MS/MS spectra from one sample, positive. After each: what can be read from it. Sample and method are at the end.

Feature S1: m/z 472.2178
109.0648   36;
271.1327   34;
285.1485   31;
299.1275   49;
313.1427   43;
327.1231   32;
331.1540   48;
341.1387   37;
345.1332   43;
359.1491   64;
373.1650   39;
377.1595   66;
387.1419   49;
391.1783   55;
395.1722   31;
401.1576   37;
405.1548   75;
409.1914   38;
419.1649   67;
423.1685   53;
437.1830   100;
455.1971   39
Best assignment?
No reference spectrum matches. No formula scored well. By mass alone: 109.0648 C7H9O+. RT 6.3 min.

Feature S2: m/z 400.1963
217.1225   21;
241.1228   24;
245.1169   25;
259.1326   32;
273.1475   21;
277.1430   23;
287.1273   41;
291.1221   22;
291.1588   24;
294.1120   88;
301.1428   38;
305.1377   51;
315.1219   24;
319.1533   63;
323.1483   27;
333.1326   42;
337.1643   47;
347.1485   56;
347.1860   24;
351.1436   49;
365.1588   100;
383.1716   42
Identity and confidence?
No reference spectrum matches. No formula scored well. RT 6.3 min.

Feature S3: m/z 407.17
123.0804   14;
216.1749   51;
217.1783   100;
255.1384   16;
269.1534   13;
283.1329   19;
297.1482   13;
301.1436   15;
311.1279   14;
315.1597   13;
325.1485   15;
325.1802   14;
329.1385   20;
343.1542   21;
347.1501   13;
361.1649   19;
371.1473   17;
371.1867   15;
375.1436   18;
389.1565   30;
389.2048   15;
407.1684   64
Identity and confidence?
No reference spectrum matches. No formula scored well. By mass alone: 123.0804 C8H11O+. RT 6.3 min.

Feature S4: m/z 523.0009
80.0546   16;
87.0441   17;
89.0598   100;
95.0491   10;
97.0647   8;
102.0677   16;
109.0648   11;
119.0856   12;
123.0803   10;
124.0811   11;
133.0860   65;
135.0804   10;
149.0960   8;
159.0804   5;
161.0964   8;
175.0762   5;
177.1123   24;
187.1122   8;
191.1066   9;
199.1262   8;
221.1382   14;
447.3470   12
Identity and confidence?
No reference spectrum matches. No formula scored well. By mass alone: 149.0960 C10H13O+, 135.0804 C9H11O+, 133.0860 C6H13O3+, 123.0803 C8H11O+, 119.0856 C9H11+, 109.0648 C7H9O+, 97.0647 C6H9O+, 95.0491 C6H7O+, 89.0598 C4H9O2+, 87.0441 C4H7O2+. RT 6.3 min.

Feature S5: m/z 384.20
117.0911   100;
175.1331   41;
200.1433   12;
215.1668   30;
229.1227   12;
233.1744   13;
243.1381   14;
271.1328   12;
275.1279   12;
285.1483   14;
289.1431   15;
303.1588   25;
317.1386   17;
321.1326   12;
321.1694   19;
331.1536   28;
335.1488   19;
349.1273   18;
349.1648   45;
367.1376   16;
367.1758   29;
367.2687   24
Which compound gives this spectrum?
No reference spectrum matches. No formula scored well. By mass alone: 117.0911 C6H13O2+. RT 6.3 min.

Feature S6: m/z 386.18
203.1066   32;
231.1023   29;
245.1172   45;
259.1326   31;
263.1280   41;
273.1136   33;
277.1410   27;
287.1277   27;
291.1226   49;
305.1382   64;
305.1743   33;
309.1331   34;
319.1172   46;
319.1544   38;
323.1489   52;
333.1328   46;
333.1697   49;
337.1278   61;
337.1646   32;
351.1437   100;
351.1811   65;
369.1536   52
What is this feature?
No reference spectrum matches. No formula scored well. RT 6.3 min.

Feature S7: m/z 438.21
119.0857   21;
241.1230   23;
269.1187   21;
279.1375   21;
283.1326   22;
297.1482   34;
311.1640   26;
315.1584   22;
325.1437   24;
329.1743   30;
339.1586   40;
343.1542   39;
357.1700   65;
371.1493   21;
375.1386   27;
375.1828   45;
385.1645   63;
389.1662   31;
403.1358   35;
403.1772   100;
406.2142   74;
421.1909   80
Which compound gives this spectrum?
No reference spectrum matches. No formula scored well. By mass alone: 119.0857 C9H11+. RT 6.3 min.

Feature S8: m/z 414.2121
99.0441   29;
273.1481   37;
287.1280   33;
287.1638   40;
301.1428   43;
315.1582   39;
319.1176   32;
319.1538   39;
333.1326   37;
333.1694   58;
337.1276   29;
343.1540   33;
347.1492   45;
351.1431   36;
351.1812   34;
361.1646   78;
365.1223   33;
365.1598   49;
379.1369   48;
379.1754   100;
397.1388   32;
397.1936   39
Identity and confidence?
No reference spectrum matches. No formula scored well. By mass alone: 99.0441 C5H7O2+. RT 6.3 min.

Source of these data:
Source given for the study: environmental samples
Mass spectrometer: Q Exactive
Study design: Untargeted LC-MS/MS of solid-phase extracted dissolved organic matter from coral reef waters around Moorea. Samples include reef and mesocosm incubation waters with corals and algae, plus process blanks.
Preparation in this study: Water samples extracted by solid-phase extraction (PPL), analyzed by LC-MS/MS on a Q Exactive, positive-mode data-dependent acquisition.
Extract: solid-phase extraction (PPL)
Material: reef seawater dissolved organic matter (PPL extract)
Setting: coral reef, Moorea
Project: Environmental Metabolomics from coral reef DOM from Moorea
